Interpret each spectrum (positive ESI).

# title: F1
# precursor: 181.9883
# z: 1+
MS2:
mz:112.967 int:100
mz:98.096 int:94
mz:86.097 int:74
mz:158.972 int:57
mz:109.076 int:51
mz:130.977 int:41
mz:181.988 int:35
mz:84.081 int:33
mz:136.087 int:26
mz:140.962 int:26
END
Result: Reads as inorganic or metal-containing ion. Estimated probability 0.80. Retention 0.2 min.

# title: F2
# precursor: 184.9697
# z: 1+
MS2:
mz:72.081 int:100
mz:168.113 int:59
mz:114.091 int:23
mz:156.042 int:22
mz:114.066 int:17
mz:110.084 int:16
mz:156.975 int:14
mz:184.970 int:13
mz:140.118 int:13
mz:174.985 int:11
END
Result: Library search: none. No confident formula. Losses from the precursor: CO to 156.975. Retention 0.3 min.

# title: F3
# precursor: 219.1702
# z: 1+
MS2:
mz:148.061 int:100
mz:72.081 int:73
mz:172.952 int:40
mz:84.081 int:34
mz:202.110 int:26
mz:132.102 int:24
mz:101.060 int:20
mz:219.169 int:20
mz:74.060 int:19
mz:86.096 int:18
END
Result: Tentative composition C10H23N2O3+. Estimated probability 0.63. Retention 0.3 min.
Peaks:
m/z 219.169 precursor
m/z 132.102 C6H14NO2+ loss of C4H9NO
m/z 101.060 C5H9O2+ loss of C5H14N2O
m/z 86.096 C5H12N+ loss of C5H11NO3
m/z 84.081 C5H10N+ loss of C5H13NO3
m/z 74.060 C3H8NO+ loss of C7H15NO2
m/z 72.081 C4H10N+ loss of C6H13NO3

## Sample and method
Source: Homo sapiens
MS platform: Q Exactive
Sample metadata: treatment: stored dry (no buffer); method: C18 RP UHPLC positive, Q Exactive; material: stool
Title: Neurogerm Core buffer-stored samples.
Keywords: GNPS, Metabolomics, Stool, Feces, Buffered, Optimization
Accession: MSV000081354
